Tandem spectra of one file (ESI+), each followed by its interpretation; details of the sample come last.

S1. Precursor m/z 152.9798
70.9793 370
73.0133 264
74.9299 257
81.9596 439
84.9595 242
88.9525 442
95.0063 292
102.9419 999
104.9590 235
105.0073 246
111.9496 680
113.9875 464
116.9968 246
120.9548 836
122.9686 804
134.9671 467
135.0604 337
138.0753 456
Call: Tentative composition C4H2NaO5+. This ion alone may not settle the call. Some main peaks are unassigned, so the spectrum may be mixed. Eluted at 3.2 min.

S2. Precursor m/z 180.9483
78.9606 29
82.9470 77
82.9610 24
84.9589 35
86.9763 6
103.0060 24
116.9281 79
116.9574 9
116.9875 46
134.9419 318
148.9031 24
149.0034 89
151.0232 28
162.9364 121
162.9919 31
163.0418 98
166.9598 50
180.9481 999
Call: Reads as inorganic or metal-containing ion. A better scan would help confirm this. Confidence 0.78. Eluted at 3.1 min.

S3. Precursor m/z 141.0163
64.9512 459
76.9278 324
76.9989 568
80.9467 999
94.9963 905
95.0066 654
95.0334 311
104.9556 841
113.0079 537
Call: Tentative composition C4H6NaO4+. A better scan would help confirm this. Some main peaks are unassigned, so the spectrum may be mixed. Eluted at 2.7 min.

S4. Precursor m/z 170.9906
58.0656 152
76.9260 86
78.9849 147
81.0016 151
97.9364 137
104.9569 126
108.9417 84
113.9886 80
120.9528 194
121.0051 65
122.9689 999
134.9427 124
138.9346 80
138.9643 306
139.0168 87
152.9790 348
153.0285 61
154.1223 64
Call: Reads as inorganic or metal-containing ion. Confidence 0.80. Eluted at 3.1 min.

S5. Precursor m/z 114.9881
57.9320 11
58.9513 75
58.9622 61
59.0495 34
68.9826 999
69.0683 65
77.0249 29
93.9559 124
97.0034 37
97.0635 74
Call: Reads as inorganic or metal-containing ion. Confidence 0.80. Eluted at 3.1 min.

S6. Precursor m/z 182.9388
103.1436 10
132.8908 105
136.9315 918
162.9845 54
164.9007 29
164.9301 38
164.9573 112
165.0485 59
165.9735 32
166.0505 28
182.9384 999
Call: Reads as inorganic or metal-containing ion. A better scan would help confirm this. Confidence 0.72. Eluted at 3.0 min.

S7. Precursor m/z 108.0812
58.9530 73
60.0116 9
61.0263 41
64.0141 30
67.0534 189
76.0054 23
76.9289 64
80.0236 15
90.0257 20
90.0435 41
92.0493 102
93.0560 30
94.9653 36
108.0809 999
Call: Ion formula C7H10N+; adduct and structure open. Eluted at 3.1 min.

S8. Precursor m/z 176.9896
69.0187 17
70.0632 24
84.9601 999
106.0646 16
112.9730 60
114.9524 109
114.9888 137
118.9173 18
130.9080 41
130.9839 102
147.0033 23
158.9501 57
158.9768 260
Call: Reads as inorganic or metal-containing ion. Confidence 0.80. Eluted at 3.1 min.

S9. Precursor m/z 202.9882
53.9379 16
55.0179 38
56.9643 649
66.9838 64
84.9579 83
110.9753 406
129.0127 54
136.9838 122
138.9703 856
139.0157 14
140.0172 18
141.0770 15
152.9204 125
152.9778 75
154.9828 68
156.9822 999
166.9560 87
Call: Reads as inorganic or metal-containing ion. Confidence 0.80. Eluted at 2.8 min.

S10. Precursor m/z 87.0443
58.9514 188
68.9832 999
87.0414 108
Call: Tentative composition C4H7O2+. A better scan would help confirm this. Some main peaks are unassigned, so the spectrum may be mixed. Eluted at 2.9 min.

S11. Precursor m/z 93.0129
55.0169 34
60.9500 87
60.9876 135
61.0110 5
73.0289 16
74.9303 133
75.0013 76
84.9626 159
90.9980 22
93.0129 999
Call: Reads as inorganic or metal-containing ion. A better scan would help confirm this. Confidence 0.73. Eluted at 2.7 min.

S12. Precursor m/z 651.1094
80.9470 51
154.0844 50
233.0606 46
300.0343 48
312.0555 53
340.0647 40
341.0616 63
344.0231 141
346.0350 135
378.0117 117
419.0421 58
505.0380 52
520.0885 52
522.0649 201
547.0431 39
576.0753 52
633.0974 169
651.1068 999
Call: Neutral losses: H2O to 633.0974, C2H5NO2 to 576.0753, C5H7NO3 to 522.0649. Eluted at 2.9 min.

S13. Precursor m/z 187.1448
56.0639 68
58.0646 829 C3H8N+
75.0429 56
81.0699 82 C6H9+
84.9594 32
88.0361 41
112.0730 96
112.0858 41
118.9208 65
123.1162 118
124.1243 130
125.0958 66 C8H13O+ loss of CH6N2O
136.9294 148
140.1441 55
140.9250 24
140.9561 30
170.1140 33
187.1440 999 precursor
Call: Tentatively 2,2,6,6-tetramethyl-4-nitropiperidine, CC1(C)CC([N+](=O)[O-])CC(C)(C)N1 (C9H18N2O2, [M+H]+). Likely class: Allyl-type 1,3-dipolar organic compounds. A better scan would help confirm this. Confidence 0.62. Eluted at 3.2 min.
Possible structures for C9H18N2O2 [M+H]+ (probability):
2,2,6,6-tetramethyl-4-nitropiperidine, CC1(C)CC([N+](=O)[O-])CC(C)(C)N1 62%
(2,2,6,6-tetramethylpiperidin-4-yl) nitrite, CC1(C)CC(ON=O)CC(C)(C)N1 4%
something else 34%

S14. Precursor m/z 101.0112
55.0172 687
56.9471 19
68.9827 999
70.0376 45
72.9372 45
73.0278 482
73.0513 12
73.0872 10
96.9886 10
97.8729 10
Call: Reads as inorganic or metal-containing ion. A better scan would help confirm this. Confidence 0.74. Eluted at 2.7 min.

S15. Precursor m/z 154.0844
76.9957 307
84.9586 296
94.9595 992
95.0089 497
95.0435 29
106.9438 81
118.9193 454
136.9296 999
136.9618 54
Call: Ion formula C6H13NNaO2+; adduct and structure open. This ion alone may not settle the call. Some main peaks are unassigned, so the spectrum may be mixed. Eluted at 2.8 min.

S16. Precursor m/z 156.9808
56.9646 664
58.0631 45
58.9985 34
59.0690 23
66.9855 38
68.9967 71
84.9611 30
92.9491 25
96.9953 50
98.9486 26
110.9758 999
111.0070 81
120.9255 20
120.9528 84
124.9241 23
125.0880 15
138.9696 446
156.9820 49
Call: Reads as inorganic or metal-containing ion. Confidence 0.80. Eluted at 2.7 min.

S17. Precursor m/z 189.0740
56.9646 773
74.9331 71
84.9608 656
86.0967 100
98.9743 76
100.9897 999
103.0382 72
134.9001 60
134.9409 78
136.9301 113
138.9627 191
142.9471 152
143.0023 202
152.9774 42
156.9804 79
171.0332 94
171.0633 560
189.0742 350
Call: Neutral losses: H2O to 171.0633. Eluted at 3.0 min.

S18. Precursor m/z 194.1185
58.0654 281 C3H8N+
59.0722 49
69.0014 29
77.0369 60
84.9597 77
98.9830 14
107.0504 136 C7H7O+ loss of C4H9NO
126.8976 16
135.0434 390 C8H7O2+ loss of C3H9N
135.1100 10
135.1532 13
138.8952 8
142.9447 29
143.9926 16
149.9035 34
162.9075 9
194.1187 999 precursor
Call: Ion formula C11H16NO2+; adduct and structure open. A better scan would help confirm this. Confidence 0.98. Eluted at 3.0 min.
Possible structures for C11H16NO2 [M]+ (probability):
(4-carboxyphenyl)methyl-trimethylazanium, C[N+](C)(C)Cc1ccc(C(=O)O)cc1 47%
(3-carboxyphenyl)methyl-trimethylazanium, C[N+](C)(C)Cc1cccc(C(=O)O)c1 4%
something else 49%

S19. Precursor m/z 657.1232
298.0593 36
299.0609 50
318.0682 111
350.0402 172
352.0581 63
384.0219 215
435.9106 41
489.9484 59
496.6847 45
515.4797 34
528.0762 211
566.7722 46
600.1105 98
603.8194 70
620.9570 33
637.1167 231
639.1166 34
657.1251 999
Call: Neutral losses: HF to 637.1167, C5H7NO3 to 528.0762. Eluted at 2.9 min.

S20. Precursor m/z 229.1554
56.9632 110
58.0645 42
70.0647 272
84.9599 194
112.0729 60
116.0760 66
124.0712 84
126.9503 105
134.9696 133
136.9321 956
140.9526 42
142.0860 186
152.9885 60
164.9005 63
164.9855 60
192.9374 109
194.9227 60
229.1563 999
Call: Tentative composition C11H21N2O3+. This spectrum alone may not be enough to confirm it. Some main peaks are unassigned, so the spectrum may be mixed. Eluted at 3.2 min.

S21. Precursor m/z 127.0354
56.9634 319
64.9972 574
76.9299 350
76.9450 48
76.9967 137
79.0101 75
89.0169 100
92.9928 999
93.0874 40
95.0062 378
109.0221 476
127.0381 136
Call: Probably not a sample metabolite as such: magnesium adduct ion, MgC3H7N2O2+. A better scan would help confirm this. Confidence 0.58. Eluted at 3.0 min.

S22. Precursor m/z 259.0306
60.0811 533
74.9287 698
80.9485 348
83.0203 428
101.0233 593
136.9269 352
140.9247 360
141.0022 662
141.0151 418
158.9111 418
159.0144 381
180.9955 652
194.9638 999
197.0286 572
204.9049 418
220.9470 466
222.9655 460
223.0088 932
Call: Neutral losses: 2 H2O to 223.0088. Eluted at 2.8 min.

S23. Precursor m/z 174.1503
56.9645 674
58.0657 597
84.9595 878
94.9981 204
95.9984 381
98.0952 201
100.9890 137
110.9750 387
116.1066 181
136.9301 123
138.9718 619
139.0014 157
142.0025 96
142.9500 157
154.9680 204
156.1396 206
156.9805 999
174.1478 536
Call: Tentative composition C9H20NO2+. Some main peaks are unassigned, so the spectrum may be mixed. Eluted at 2.8 min.

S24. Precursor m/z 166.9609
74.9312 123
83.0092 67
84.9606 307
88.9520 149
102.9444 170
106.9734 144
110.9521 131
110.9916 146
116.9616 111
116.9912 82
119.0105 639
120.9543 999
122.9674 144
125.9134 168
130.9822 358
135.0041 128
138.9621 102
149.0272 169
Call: Reads as inorganic or metal-containing ion. A better scan would help confirm this. Confidence 0.63. Eluted at 3.2 min.

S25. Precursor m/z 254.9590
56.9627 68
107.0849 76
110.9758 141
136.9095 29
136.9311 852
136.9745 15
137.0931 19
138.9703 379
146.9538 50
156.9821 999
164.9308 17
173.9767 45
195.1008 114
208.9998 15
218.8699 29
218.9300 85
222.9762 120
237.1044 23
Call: Reads as inorganic or metal-containing ion. Confidence 0.80. Eluted at 2.8 min.

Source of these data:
Sample origin: Mus musculus
Mass spectrometer: 6545 Q-TOF LC/MS
Latitude and longitude as deposited: 40.00 N, 83.02 W
Material: bronchoalveolar lavage fluid
Extract: chloroform-methanol-water (1:3:1)
Health: ARDS
Treatment: ARDS, engineered EVs (IL10)
Title: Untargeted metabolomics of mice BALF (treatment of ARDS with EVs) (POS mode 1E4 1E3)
